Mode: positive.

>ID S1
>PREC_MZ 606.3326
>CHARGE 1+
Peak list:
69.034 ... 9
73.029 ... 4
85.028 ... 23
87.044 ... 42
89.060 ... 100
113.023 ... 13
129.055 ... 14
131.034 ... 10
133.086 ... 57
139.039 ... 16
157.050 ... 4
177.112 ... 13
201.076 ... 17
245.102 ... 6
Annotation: Tentative composition C25H52NO15+. It comes off at 163 s.
Peak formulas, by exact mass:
  69.034 C4H5O+
  73.029 C3H5O2+
  85.028 C4H5O2+
  87.044 C4H7O2+
  89.060 C4H9O2+
  113.023 C5H5O3+
  129.055 C6H9O3+
  131.034 C5H7O4+
  139.039 C7H7O3+
  177.112 C8H17O4+
  201.076 C9H13O5+
  245.102 C11H17O6+

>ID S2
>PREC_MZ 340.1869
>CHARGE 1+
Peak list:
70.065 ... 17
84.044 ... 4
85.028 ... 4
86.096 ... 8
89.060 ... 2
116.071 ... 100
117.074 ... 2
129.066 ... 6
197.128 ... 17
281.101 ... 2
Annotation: [M+H]+ of C16H25N3O5; a weak lead is CCC(C)C(NC(=O)C1CCC(=O)N1)C(=O)N1CCCC1C(=O)O or something close to it. It comes off at 163 s.
Peak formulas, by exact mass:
  70.065 C4H8N+
  84.044 C4H6NO+
  85.028 C4H5O2+
  86.096 C5H12N+
  116.071 C5H10NO2+
  129.066 C5H9N2O2+
  197.128 C10H17N2O2+
Ranked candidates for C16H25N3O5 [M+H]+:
  60% CCC(C)C(NC(=O)C1CCC(=O)N1)C(=O)N1CCCC1C(=O)O
  11% CC(C)CC(NC(=O)C1CCC(=O)N1)C(=O)N1CCCC1C(=O)O
  29% other

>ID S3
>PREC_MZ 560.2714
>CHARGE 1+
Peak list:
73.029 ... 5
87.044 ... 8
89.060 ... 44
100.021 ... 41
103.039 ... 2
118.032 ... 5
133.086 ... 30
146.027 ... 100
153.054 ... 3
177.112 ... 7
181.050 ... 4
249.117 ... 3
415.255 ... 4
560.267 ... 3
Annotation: Small ions: 89.060 C4H9O2+, 87.044 C4H7O2+. Often a marker: 89.060 (polyethylene glycol unit); isomers are possible. It comes off at 163 s.

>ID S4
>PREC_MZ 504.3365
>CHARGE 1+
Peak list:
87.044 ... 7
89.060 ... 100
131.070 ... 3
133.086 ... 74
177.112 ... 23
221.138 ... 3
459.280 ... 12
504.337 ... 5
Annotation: Tentatively CCOCCOCCOCCOCCOCCOCCOCCOCCOCCOCCO (C22H46O11, [M+NH4]+). Likely class: Organooxygen compounds. It comes off at 164 s.
Peak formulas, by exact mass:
  87.044 C4H7O2+
  89.060 C4H9O2+
  177.112 C8H17O4+
  459.280 C20H43O11+ loss of C2H7N
  504.337 C22H50NO11+ precursor
Ranked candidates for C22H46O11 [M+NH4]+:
  64% CCOCCOCCOCCOCCOCCOCCOCCOCCOCCOCCO
  3% OCCOCCOCCOCCOCCCCOCCOCCOCCOCCOCCO
  33% other

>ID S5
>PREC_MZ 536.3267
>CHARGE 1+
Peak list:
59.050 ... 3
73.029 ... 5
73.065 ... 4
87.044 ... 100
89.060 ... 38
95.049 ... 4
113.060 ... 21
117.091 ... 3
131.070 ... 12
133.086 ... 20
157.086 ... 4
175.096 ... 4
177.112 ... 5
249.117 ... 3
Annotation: Likely formula C22H46O13 ([M+NH4]+, ion C22H50NO13+). Likely class: Organooxygen compounds. It comes off at 164 s.
Peak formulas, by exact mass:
  73.029 C3H5O2+
  87.044 C4H7O2+
  89.060 C4H9O2+
  95.049 C6H7O+
  113.060 C6H9O2+
  131.070 C6H11O3+
  157.086 C8H13O3+
  177.112 C8H17O4+

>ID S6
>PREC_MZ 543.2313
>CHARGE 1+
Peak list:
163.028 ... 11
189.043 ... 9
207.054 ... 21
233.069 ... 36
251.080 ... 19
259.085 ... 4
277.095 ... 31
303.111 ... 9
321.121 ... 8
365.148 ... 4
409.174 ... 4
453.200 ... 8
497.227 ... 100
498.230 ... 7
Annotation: Tentative composition C26H36N2NaO9+. This ion alone may not settle the call. It comes off at 165 s.
Peak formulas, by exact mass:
  251.080 C13H12N2NaO2+
  277.095 C15H14N2NaO2+
  303.111 C17H16N2NaO2+
  321.121 C17H18N2NaO3+
  497.227 C25H34N2NaO7+ loss of CH2O2

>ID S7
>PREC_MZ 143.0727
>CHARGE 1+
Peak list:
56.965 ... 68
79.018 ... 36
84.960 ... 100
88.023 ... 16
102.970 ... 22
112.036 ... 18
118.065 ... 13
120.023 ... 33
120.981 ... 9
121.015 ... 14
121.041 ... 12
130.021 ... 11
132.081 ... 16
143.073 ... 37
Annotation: Unknown. It comes off at 167 s.

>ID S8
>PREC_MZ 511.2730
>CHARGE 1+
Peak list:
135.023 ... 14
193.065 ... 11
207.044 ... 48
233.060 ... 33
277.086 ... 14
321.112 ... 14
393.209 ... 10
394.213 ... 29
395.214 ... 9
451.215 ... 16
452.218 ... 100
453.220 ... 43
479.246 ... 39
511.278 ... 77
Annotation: Tentative composition C21H44NaO12+. This ion alone may not settle the call. It comes off at 169 s.

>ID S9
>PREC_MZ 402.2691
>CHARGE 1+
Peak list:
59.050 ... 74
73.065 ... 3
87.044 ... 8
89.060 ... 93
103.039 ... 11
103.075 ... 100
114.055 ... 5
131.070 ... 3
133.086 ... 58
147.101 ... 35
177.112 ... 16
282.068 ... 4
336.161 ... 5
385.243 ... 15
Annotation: [M+NH4]+ of C17H36O9, probably COCCOCCOCCOCCOCCOCCOCCOCCO. Likely class: Organooxygen compounds. It comes off at 169 s.
Peak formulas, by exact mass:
  59.050 C3H7O+
  87.044 C4H7O2+
  89.060 C4H9O2+
  103.039 C4H7O3+
  103.075 C5H11O2+
  147.101 C7H15O3+
  177.112 C8H17O4+
  385.243 C17H37O9+ loss of NH3
Ranked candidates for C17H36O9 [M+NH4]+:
  75% COCCOCCOCCOCCOCCOCCOCCOCCO
  25% other

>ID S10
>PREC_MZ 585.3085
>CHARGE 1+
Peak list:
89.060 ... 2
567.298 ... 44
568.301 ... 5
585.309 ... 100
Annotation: Likely formula C24H50O14 ([M+Na]+, ion C24H50NaO14+). Likely class: Organooxygen compounds. This ion alone may not settle the call. It comes off at 170 s.
Peak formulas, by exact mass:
  567.298 C24H48NaO13+ loss of H2O
  585.309 C24H50NaO14+ precursor

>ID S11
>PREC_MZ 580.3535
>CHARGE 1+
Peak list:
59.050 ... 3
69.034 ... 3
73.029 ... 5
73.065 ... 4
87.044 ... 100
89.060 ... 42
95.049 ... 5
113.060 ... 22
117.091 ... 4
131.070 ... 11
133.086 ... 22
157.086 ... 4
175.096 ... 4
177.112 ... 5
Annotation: Tentative composition C24H54NO14+. Likely class: Organooxygen compounds. It comes off at 170 s.
Peak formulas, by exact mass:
  73.029 C3H5O2+
  73.065 C4H9O+
  87.044 C4H7O2+
  89.060 C4H9O2+
  95.049 C6H7O+
  113.060 C6H9O2+
  131.070 C6H11O3+
  157.086 C8H13O3+
  177.112 C8H17O4+
Ranked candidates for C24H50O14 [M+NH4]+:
  20% OCCOCCOCCOCCOCCOCCOCCOCCOCCOCCOCCOCCOO
  4% OCCOCCOCCOCCOCCOCCOOCCOCCOCCOCCOCCOCCO
  76% other

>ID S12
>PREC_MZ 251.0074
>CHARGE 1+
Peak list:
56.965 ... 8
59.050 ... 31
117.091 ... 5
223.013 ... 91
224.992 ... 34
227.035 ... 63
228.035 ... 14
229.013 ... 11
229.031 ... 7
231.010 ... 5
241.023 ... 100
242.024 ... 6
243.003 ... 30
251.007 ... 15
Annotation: Losses from the precursor: CO to 223.013. Small ions: 59.050 C3H7O+. It comes off at 170 s.

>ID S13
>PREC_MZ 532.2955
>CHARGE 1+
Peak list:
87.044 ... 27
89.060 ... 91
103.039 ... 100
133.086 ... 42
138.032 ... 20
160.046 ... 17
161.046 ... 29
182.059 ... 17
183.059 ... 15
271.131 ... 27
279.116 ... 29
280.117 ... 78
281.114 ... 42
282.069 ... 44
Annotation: Ion formula C22H46NO13+; adduct and structure open. Likely class: Carboxylic acids and derivatives. A better scan would help confirm this. It comes off at 171 s.
Peak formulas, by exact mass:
  87.044 C4H7O2+
  89.060 C4H9O2+
  103.039 C4H7O3+
  280.117 C14H18NO5+

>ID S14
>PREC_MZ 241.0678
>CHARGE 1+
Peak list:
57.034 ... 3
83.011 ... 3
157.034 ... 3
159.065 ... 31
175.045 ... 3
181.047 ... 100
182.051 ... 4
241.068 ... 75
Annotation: [M+Na]+ of C9H14O6, probably triacetin, CC(=O)OCC(COC(C)=O)OC(C)=O. Likely class: Glycerolipids. It comes off at 173 s.
Peak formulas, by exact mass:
  159.065 C7H11O4+ loss of C2H3NaO2
  181.047 C7H10NaO4+ loss of C2H4O2
  241.068 C9H14NaO6+ precursor
Ranked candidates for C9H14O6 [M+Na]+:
  90% triacetin, CC(=O)OCC(COC(C)=O)OC(C)=O
  10% other

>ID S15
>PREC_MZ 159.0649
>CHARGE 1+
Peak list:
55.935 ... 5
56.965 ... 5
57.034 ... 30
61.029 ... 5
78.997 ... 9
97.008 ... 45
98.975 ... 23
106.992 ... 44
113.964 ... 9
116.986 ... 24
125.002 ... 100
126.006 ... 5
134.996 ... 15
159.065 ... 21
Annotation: Tentative composition C7H11O4+. Possibly formed in the source. Much of the strong signal is not assigned to this ion. It comes off at 174 s.

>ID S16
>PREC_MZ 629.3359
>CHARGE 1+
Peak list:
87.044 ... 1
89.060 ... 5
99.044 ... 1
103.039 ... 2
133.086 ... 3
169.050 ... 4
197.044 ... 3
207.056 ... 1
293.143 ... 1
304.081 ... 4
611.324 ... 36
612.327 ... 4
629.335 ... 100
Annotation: Losses from the precursor: H2O to 611.324. Small ions: 89.060 C4H9O2+. Formula candidates: C33H49N4O6S+ 0.22. It comes off at 176 s.

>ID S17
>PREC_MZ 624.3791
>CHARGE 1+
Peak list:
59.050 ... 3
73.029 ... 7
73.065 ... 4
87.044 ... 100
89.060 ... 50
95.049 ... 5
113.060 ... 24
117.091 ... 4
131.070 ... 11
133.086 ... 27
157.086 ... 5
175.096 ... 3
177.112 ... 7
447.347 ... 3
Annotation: Tentative composition C26H58NO15+. This ion alone may not settle the call. It comes off at 176 s.
Peak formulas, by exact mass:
  73.029 C3H5O2+
  73.065 C4H9O+
  87.044 C4H7O2+
  89.060 C4H9O2+
  95.049 C6H7O+
  113.060 C6H9O2+
  117.091 C6H13O2+
  131.070 C6H11O3+
  157.086 C8H13O3+
  177.112 C8H17O4+

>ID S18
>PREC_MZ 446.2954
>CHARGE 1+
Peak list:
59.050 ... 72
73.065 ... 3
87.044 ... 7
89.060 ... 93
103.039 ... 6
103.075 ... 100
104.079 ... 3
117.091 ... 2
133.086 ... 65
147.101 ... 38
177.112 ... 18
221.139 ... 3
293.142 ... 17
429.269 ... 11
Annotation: [M+NH4]+ of C19H40O10, probably nonaethylene glycol monomethyl ether, COCCOCCOCCOCCOCCOCCOCCOCCOCCO. Likely class: Organooxygen compounds. It comes off at 177 s.
Peak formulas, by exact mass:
  59.050 C3H7O+
  87.044 C4H7O2+
  89.060 C4H9O2+
  103.039 C4H7O3+
  103.075 C5H11O2+
  147.101 C7H15O3+
  177.112 C8H17O4+
  429.269 C19H41O10+ loss of NH3
Ranked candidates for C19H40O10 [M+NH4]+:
  74% nonaethylene glycol monomethyl ether, COCCOCCOCCOCCOCCOCCOCCOCCOCCO
  26% other

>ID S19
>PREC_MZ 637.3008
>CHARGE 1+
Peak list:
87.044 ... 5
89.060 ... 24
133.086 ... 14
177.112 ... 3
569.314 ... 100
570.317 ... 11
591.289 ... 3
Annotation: Small ions: 89.060 C4H9O2+, 87.044 C4H7O2+. Often a marker: 89.060 (polyethylene glycol unit); isomers are possible. It comes off at 177 s.

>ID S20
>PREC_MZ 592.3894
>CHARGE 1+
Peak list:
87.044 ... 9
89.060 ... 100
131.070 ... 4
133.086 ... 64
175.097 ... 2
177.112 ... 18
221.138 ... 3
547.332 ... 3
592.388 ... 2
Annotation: Likely formula C26H54O13 ([M+NH4]+, ion C26H58NO13+). Likely class: Organooxygen compounds. It comes off at 178 s.
Peak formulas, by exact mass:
  87.044 C4H7O2+
  89.060 C4H9O2+
  177.112 C8H17O4+
  592.388 C26H58NO13+ precursor
Ranked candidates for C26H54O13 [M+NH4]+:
  43% CCOCCOCCOCCOCCOCCOCCOCCOCCOCCOCCOCCOCCO
  5% OCCOCCOCCOCCOCCOCCCCOCCOCCOCCOCCOCCOCCO
  52% other

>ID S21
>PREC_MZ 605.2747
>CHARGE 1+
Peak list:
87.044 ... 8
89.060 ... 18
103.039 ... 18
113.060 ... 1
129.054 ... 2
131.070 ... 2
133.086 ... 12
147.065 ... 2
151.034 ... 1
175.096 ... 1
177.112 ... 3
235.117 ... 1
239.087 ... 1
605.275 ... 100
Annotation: Small ions: 131.070 C6H11O3+, 113.060 C6H9O2+, 103.039 C4H7O3+, 89.060 C4H9O2+, 87.044 C4H7O2+. Often a marker: 89.060 (polyethylene glycol unit); isomers are possible. It comes off at 180 s.

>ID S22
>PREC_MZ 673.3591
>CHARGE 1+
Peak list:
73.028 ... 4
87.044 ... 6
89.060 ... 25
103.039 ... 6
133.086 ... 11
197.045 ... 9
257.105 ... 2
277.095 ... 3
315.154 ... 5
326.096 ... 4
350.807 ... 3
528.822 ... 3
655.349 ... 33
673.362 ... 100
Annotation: Losses from the precursor: H2O to 655.349. Small ions: 103.039 C4H7O3+, 89.060 C4H9O2+, 87.044 C4H7O2+, 73.028 C3H5O2+. Often a marker: 89.060 (polyethylene glycol unit); isomers are possible. It comes off at 182 s.

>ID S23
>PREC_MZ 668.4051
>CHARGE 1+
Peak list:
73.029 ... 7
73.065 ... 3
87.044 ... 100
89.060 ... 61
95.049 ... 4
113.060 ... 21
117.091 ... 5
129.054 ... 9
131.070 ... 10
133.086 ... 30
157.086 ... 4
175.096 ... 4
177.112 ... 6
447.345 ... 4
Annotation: Tentative composition C28H62NO16+. This ion alone may not settle the call. It comes off at 182 s.
Peak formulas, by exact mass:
  73.029 C3H5O2+
  87.044 C4H7O2+
  89.060 C4H9O2+
  113.060 C6H9O2+
  117.091 C6H13O2+
  129.054 C6H9O3+
  131.070 C6H11O3+
  177.112 C8H17O4+

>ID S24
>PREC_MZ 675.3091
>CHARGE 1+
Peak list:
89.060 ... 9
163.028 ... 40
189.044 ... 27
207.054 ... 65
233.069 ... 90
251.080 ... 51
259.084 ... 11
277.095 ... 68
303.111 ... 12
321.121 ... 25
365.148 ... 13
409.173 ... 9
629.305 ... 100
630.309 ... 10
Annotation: Losses from the precursor: CH2O2 to 629.305. Small ions: 89.060 C4H9O2+. It comes off at 184 s.

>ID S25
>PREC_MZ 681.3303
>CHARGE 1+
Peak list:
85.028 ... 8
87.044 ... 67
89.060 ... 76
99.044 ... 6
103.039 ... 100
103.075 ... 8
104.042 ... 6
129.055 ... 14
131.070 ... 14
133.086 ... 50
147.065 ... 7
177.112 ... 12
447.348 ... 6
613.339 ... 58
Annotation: Small ions: 131.070 C6H11O3+, 129.055 C6H9O3+, 103.075 C5H11O2+, 103.039 C4H7O3+, 99.044 C5H7O2+, 89.060 C4H9O2+, 87.044 C4H7O2+, 85.028 C4H5O2+. Often a marker: 89.060 (polyethylene glycol unit); isomers are possible. Formula candidates: C29H54NaO16+ 0.45. It comes off at 184 s.

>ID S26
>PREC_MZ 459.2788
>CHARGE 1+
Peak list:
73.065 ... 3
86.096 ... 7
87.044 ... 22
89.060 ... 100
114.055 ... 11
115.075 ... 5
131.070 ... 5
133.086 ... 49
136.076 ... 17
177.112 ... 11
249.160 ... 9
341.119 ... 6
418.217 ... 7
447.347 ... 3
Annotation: [M+H]+ of C20H42O11, probably decaethylene glycol, OCCOCCOCCOCCOCCOCCOCCOCCOCCOCCO. Likely class: Organooxygen compounds. It comes off at 185 s.
Peak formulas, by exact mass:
  87.044 C4H7O2+
  89.060 C4H9O2+
  115.075 C6H11O2+
  131.070 C6H11O3+
  177.112 C8H17O4+
Ranked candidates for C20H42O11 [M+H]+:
  87% decaethylene glycol, OCCOCCOCCOCCOCCOCCOCCOCCOCCOCCO
  13% other

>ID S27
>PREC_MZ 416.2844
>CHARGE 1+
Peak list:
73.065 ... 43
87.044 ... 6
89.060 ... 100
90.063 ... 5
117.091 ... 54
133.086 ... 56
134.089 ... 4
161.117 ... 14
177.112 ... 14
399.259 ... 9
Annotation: [M+NH4]+ of C18H38O9, probably 3,6,9,12,15,18,21,24-octaoxahexacosan-1-ol, CCOCCOCCOCCOCCOCCOCCOCCOCCO. Likely class: Organooxygen compounds. It comes off at 185 s.
Peak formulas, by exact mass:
  73.065 C4H9O+
  87.044 C4H7O2+
  89.060 C4H9O2+
  117.091 C6H13O2+
  161.117 C8H17O3+
  177.112 C8H17O4+
  399.259 C18H39O9+ loss of NH3
Ranked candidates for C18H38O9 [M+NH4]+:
  74% 3,6,9,12,15,18,21,24-octaoxahexacosan-1-ol, CCOCCOCCOCCOCCOCCOCCOCCOCCO
  26% other

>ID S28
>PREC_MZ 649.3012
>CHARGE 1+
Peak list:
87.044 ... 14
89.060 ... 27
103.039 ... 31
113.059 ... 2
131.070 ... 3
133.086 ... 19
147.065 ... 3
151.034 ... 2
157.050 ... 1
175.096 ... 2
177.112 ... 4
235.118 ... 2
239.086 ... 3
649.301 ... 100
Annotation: Small ions: 147.065 C6H11O4+, 131.070 C6H11O3+, 113.059 C6H9O2+, 103.039 C4H7O3+, 89.060 C4H9O2+, 87.044 C4H7O2+. Often a marker: 89.060 (polyethylene glycol unit); isomers are possible. Formula candidates: C25H49N2O17+ 0.36. It comes off at 185 s.

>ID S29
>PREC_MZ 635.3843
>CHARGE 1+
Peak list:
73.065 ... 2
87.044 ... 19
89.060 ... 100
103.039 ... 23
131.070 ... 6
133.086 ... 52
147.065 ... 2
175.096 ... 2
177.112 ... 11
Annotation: [M+H]+ of C28H58O15, probably HO-PEG14-OH, OCCOCCOCCOCCOCCOCCOCCOCCOCCOCCOCCOCCOCCOCCO. Likely class: Organooxygen compounds. It comes off at 188 s.
Peak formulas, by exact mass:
  87.044 C4H7O2+
  89.060 C4H9O2+
  103.039 C4H7O3+
  131.070 C6H11O3+
  177.112 C8H17O4+
Ranked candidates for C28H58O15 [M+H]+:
  82% HO-PEG14-OH, OCCOCCOCCOCCOCCOCCOCCOCCOCCOCCOCCOCCOCCOCCO
  18% other

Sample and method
Species: Homo sapiens
MS platform: Q Exactive
Study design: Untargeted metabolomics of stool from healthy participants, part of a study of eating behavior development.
Clinical group: healthy
Extract: ethanol-water (9:1)
Method: C18 RP-UHPLC, Q Exactive, positive mode
Material: stool
Dataset: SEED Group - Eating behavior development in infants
